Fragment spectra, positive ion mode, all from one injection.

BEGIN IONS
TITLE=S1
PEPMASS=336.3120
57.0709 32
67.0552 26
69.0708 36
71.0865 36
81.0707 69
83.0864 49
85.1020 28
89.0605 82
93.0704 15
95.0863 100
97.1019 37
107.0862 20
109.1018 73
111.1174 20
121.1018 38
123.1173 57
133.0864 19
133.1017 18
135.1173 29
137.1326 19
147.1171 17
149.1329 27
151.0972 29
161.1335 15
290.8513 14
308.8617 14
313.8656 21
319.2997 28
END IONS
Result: Likely Triethylene Glycol Monododecyl Ether, CCCCCCCCCCCCOCCOCCOCCO or a close isomer (C18H38O4, [M+NH4]+). Eluted at 319 s.
Structure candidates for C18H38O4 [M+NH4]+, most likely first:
- Triethylene Glycol Monododecyl Ether, CCCCCCCCCCCCOCCOCCOCCO 0.75
- 2-[2-[2-(3-methylundecoxy)ethoxy]ethoxy]ethanol, CCCCCCCCC(C)CCOCCOCCOCCO 0.03
- other 0.22
Peaks:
- 57.0709 = C4H9+
- 67.0552 = C5H7+
- 69.0708 = C5H9+
- 71.0865 = C5H11+
- 81.0707 = C6H9+
- 83.0864 = C6H11+
- 85.1020 = C6H13+
- 93.0704 = C7H9+
- 95.0863 = C7H11+
- 97.1019 = C7H13+
- 107.0862 = C8H11+
- 109.1018 = C8H13+
- 111.1174 = C8H15+
- 121.1018 = C9H13+
- 123.1173 = C9H15+
- 133.1017 = C10H13+
- 135.1173 = C10H15+
- 137.1326 = C10H17+
- 147.1171 = C11H15+
- 149.1329 = C11H17+
- 151.0972 = C6H15O4+
- 161.1335 = C12H17+

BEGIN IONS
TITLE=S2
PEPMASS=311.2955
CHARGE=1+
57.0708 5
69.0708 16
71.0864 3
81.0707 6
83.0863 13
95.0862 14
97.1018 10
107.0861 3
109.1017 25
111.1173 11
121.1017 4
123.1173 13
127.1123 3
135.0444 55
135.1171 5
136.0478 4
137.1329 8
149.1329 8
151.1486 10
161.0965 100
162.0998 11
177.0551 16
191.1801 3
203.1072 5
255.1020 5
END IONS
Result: Likely formula C20H38O2 ([M+H]+, ion C20H39O2+). Eluted at 319 s.

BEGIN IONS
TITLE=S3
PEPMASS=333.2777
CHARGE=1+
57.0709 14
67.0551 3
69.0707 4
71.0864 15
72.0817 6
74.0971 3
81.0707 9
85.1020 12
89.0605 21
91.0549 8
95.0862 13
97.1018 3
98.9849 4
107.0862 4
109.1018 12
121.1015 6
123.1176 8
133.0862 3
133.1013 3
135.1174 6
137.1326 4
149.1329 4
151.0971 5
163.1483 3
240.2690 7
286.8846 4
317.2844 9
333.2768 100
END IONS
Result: Likely formula C20H38O2 ([M+Na]+, ion C20H38NaO2+). Another ion of the same compound would help confirm this. Eluted at 319 s.
Peaks:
- 57.0709 = C4H9+
- 67.0551 = C5H7+
- 69.0707 = C5H9+
- 71.0864 = C5H11+
- 81.0707 = C6H9+
- 85.1020 = C6H13+
- 91.0549 = C7H7+
- 95.0862 = C7H11+
- 97.1018 = C7H13+
- 107.0862 = C8H11+
- 109.1018 = C8H13+
- 121.1015 = C9H13+
- 123.1176 = C9H15+
- 133.1013 = C10H13+
- 135.1174 = C10H15+
- 137.1326 = C10H17+
- 149.1329 = C11H17+
- 163.1483 = C12H19+
- 333.2768 = precursor

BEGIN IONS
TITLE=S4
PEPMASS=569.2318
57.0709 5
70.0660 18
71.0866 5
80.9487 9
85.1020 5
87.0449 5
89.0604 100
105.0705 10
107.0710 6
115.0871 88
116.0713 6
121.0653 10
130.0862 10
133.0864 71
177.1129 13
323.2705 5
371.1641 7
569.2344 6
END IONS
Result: Low-mass fragments fit 133.0864 C6H13O3+, 121.0653 C8H9O+, 116.0713 C5H10NO2+, 115.0871 C5H11N2O+, 107.0710 C4H11O3+, 105.0705 C8H9+, 89.0604 C4H9O2+, 70.0660 C4H8N+. Eluted at 326 s.

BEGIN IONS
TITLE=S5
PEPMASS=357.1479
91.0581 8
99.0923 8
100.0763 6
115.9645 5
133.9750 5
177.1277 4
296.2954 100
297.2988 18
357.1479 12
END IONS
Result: Low-mass fragments fit 100.0763 C5H10NO+, 99.0923 C5H11N2+. Eluted at 328 s.

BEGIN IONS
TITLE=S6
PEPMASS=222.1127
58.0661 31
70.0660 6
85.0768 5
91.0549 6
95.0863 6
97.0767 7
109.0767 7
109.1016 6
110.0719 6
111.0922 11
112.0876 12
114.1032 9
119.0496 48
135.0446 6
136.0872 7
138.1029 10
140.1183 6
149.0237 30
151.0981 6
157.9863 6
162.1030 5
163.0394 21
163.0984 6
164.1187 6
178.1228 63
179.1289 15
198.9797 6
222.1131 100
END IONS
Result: Likely formula C12H15NO3 ([M+H]+, ion C12H16NO3+). Eluted at 339 s.
Peaks:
- 58.0661 = C3H8N+
- 70.0660 = C4H8N+
- 91.0549 = C7H7+
- 95.0863 = C7H11+
- 109.1016 = C8H13+
- 119.0496 = C8H7O+
- 135.0446 = C8H7O2+
- 149.0237 = C8H5O3+
- 163.0394 = C9H7O3+
- 178.1228 = C11H16NO+
- 222.1131 = precursor

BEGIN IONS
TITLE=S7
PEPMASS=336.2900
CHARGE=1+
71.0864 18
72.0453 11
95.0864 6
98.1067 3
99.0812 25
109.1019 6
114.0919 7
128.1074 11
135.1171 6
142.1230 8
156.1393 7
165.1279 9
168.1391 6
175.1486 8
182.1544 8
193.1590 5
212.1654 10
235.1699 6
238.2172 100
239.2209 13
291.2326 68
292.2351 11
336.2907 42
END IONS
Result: Likely formula C21H37NO2 ([M+H]+, ion C21H38NO2+). Eluted at 343 s.
Peaks:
- 71.0864 = C5H11+
- 72.0453 = C3H6NO+
- 95.0864 = C7H11+
- 99.0812 = C6H11O+
- 109.1019 = C8H13+
- 114.0919 = C6H12NO+
- 128.1074 = C7H14NO+
- 135.1171 = C10H15+
- 142.1230 = C8H16NO+
- 156.1393 = C9H18NO+
- 165.1279 = C11H17O+
- 168.1391 = C10H18NO+
- 175.1486 = C13H19+
- 182.1544 = C11H20NO+
- 193.1590 = C13H21O+
- 212.1654 = C12H22NO2+
- 235.1699 = C15H23O2+
- 238.2172 = C15H28NO+
- 291.2326 = C19H31O2+
- 336.2907 = precursor

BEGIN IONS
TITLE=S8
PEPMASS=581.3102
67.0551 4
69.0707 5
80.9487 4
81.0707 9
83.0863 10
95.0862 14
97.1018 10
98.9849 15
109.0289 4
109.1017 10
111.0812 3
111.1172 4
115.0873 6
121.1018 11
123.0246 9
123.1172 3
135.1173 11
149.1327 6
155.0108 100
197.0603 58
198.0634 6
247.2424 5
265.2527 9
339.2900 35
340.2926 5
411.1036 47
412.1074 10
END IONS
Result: Probably LPI 18:1, C27H51O12P, as [M+H-H2O]+. Eluted at 347 s.
Peaks:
- 69.0707 = C5H9+
- 81.0707 = C6H9+
- 83.0863 = C6H11+
- 95.0862 = C7H11+
- 97.1018 = C7H13+
- 98.9849 = H4O4P+
- 109.0289 = C6H5O2+
- 109.1017 = C8H13+
- 111.1172 = C8H15+
- 121.1018 = C9H13+
- 135.1173 = C10H15+
- 149.1327 = C11H17+
- 155.0108 = C3H8O5P+
- 197.0603 = C13H9O2+
- 247.2424 = C18H31+
- 339.2900 = C21H39O3+

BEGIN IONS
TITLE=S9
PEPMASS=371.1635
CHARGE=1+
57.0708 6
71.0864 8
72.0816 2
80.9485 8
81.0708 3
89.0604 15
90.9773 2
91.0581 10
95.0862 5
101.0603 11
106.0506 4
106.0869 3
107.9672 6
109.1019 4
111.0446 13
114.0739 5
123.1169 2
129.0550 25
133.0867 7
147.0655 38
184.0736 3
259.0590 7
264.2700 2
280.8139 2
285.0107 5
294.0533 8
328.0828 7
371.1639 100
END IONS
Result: Likely magnesium adduct ion: MgC12H29NO10+. Eluted at 349 s.

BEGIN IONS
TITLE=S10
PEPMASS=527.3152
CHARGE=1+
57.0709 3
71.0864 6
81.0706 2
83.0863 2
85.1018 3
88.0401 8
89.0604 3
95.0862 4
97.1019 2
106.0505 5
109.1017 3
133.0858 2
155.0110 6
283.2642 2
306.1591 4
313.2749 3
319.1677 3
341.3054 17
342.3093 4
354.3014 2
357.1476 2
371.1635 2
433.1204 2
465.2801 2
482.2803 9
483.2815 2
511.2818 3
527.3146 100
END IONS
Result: Low-mass fragments fit 109.1017 C8H13+, 106.0505 C3H8NO3+, 97.1019 C7H13+, 95.0862 C7H11+, 89.0604 C4H9O2+, 88.0401 C3H6NO2+, 85.1018 C6H13+, 83.0863 C6H11+, 81.0706 C6H9+, 71.0864 C5H11+. Eluted at 352 s.

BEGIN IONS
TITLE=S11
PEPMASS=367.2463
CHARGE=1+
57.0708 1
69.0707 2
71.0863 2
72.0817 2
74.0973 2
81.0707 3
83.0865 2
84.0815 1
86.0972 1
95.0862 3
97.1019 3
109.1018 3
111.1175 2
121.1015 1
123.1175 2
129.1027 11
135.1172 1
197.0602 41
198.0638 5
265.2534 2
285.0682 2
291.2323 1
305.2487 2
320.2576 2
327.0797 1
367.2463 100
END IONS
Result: Low-mass fragments fit 129.1027 C6H13N2O+, 109.1018 C8H13+, 97.1019 C7H13+, 95.0862 C7H11+, 83.0865 C6H11+, 81.0707 C6H9+. Eluted at 353 s.

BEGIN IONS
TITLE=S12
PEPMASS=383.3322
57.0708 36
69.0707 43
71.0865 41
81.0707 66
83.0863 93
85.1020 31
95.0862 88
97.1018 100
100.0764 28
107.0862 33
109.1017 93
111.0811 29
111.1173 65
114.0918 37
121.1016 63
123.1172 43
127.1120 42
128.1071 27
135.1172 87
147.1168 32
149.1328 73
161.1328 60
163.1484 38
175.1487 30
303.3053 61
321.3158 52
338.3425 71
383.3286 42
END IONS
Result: Ion formula probably C27H43O+. Eluted at 361 s.
Peaks:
- 57.0708 = C4H9+
- 69.0707 = C5H9+
- 71.0865 = C5H11+
- 81.0707 = C6H9+
- 83.0863 = C6H11+
- 85.1020 = C6H13+
- 95.0862 = C7H11+
- 97.1018 = C7H13+
- 107.0862 = C8H11+
- 109.1017 = C8H13+
- 111.0811 = C7H11O+
- 111.1173 = C8H15+
- 121.1016 = C9H13+
- 123.1172 = C9H15+
- 127.1120 = C8H15O+
- 135.1172 = C10H15+
- 147.1168 = C11H15+
- 149.1328 = C11H17+
- 161.1328 = C12H17+
- 163.1484 = C12H19+
- 175.1487 = C13H19+
- 303.3053 = C22H39+
- 383.3286 = precursor

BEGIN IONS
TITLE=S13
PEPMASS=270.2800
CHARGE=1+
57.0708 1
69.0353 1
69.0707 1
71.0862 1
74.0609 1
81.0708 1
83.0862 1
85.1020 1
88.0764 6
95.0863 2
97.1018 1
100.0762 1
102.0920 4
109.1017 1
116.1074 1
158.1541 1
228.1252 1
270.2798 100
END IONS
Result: [M+H]+ of C17H35NO; a weak lead is Heptadecanamide, CCCCCCCCCCCCCCCCC(N)=O or something close to it. Eluted at 364 s.
Structure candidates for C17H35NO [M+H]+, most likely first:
- Heptadecanamide, CCCCCCCCCCCCCCCCC(N)=O 0.56
- other 0.44
Peaks:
- 57.0708 = C4H9+
- 69.0707 = C5H9+
- 71.0862 = C5H11+
- 74.0609 = C3H8NO+
- 81.0708 = C6H9+
- 83.0862 = C6H11+
- 85.1020 = C6H13+
- 88.0764 = C4H10NO+
- 95.0863 = C7H11+
- 97.1018 = C7H13+
- 100.0762 = C5H10NO+
- 102.0920 = C5H12NO+
- 109.1017 = C8H13+
- 116.1074 = C6H14NO+
- 158.1541 = C9H20NO+
- 270.2798 = precursor

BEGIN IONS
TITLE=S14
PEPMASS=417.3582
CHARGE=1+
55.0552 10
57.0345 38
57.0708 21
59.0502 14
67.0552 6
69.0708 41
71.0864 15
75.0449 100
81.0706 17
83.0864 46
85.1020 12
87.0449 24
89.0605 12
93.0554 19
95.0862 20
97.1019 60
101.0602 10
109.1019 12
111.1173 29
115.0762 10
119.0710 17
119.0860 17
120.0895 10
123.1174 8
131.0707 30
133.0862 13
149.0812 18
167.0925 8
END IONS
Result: Likely formula C24H48O5 ([M+H]+, ion C24H49O5+). Eluted at 368 s.
Structure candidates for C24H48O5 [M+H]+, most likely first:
- CCCCCCCCC=CCCCCCCCCOCC(O)COCC(O)CO 0.44
- CCCCCCCCC=CCCCCCCCCOC(CO)COCC(O)CO 0.12
- other 0.44
Peaks:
- 55.0552 = C4H7+
- 57.0345 = C3H5O+
- 57.0708 = C4H9+
- 59.0502 = C3H7O+
- 67.0552 = C5H7+
- 69.0708 = C5H9+
- 71.0864 = C5H11+
- 75.0449 = C3H7O2+
- 81.0706 = C6H9+
- 83.0864 = C6H11+
- 85.1020 = C6H13+
- 87.0449 = C4H7O2+
- 93.0554 = C3H9O3+
- 95.0862 = C7H11+
- 97.1019 = C7H13+
- 101.0602 = C5H9O2+
- 109.1019 = C8H13+
- 111.1173 = C8H15+
- 115.0762 = C6H11O2+
- 119.0710 = C5H11O3+
- 119.0860 = C9H11+
- 123.1174 = C9H15+
- 131.0707 = C6H11O3+
- 149.0812 = C6H13O4+
- 167.0925 = C6H15O5+

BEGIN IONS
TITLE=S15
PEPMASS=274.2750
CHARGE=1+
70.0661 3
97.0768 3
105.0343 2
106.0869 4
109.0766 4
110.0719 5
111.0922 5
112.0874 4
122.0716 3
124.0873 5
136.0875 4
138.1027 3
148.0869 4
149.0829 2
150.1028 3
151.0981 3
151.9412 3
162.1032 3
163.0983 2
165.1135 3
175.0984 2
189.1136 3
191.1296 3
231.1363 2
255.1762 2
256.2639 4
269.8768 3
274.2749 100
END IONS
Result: Ion formula probably C16H36NO2+. Eluted at 379 s.

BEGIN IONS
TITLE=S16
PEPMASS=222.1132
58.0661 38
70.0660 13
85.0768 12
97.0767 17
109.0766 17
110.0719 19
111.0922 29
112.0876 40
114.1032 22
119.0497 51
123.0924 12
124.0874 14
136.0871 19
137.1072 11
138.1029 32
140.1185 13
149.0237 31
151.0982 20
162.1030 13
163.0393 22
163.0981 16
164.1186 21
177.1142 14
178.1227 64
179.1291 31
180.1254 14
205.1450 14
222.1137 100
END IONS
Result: Likely formula C12H15NO3 ([M+H]+, ion C12H16NO3+). Eluted at 380 s.

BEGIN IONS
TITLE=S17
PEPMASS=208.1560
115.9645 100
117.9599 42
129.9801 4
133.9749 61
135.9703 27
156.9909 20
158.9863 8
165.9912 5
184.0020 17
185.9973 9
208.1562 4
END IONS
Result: Ion formula probably C10H18N5+. The call may need more than this one scan. Much of the strong signal is not assigned to this ion. Eluted at 390 s.

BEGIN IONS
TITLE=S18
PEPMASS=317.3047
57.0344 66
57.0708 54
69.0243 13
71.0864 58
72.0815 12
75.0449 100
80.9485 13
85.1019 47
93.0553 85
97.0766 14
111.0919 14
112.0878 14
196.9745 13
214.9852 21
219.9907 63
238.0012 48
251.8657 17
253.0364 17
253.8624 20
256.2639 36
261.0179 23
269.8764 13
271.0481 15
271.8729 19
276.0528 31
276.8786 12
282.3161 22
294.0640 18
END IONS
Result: Probably MG O-16:0, C19H40O3, as [M+H]+. Eluted at 391 s.

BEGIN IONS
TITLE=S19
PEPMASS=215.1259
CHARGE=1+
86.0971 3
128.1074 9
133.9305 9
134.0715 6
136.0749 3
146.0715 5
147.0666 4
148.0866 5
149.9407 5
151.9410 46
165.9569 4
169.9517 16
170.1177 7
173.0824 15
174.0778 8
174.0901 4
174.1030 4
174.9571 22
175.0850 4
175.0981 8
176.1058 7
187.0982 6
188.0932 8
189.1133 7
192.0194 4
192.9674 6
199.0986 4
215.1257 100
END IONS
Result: Low-mass fragments fit 134.0715 C7H8N3+, 86.0971 C5H12N+. Eluted at 394 s.

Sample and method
Species: Mus musculus
MS platform: Q Exactive Plus
Sample: strain: Neuro-2a; material: cells; treatment: acetamiprid
Study: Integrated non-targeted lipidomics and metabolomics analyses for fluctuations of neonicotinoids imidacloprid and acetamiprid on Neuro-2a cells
